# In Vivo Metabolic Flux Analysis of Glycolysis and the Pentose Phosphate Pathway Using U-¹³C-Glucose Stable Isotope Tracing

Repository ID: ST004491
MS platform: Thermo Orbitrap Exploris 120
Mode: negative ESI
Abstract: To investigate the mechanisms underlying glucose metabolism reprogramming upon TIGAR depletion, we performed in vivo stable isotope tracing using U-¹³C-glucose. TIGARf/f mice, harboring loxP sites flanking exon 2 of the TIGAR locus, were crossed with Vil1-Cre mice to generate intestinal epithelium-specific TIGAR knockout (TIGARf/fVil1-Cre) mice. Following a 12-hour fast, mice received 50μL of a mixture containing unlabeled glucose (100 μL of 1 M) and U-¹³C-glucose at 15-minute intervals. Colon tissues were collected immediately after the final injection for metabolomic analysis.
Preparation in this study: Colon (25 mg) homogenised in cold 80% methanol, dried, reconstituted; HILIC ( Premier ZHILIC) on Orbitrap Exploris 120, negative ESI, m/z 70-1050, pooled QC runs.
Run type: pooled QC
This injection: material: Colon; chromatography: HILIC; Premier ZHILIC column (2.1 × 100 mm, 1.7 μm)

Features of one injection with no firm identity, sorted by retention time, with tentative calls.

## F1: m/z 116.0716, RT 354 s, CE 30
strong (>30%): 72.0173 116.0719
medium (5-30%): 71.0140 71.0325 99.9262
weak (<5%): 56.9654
Ion C5H10NO2-, likely [M-H]- of C5H11NO2; structure open. The spectrum may be mixed.

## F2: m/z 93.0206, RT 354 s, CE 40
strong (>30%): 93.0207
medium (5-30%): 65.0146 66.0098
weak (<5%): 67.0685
Ion C3HN4-, likely [M-H]- of C3H2N4; structure open.

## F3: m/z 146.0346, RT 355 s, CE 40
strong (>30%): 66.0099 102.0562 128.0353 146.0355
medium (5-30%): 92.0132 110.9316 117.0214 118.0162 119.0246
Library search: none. No confident formula. Precursor loses HCN to 119.0246.

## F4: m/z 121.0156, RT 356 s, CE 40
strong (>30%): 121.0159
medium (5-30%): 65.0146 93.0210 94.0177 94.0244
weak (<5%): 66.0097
Best ion formula, uncertain: C4HN4O-. Estimated probability 0.73.
Peak formulas, by exact mass: 65.0146 = C3HN2-; 121.0159 = precursor

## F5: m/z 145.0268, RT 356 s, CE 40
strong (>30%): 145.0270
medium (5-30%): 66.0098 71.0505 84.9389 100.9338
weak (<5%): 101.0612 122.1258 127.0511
The ion is C5HN6-. This scan alone may not settle the call.

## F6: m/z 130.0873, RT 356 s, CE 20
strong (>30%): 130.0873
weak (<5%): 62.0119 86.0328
The ion is C6H12NO2-. This scan alone may not settle the call.

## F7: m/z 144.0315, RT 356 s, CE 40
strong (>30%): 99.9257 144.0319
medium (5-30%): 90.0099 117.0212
Best ion formula, uncertain: C6H2N5-.

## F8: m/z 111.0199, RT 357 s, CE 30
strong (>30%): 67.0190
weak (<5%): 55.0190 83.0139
Ion C4H3N2O2-, likely [M-H]- of C4H4N2O2; structure open. The spectrum may be mixed.
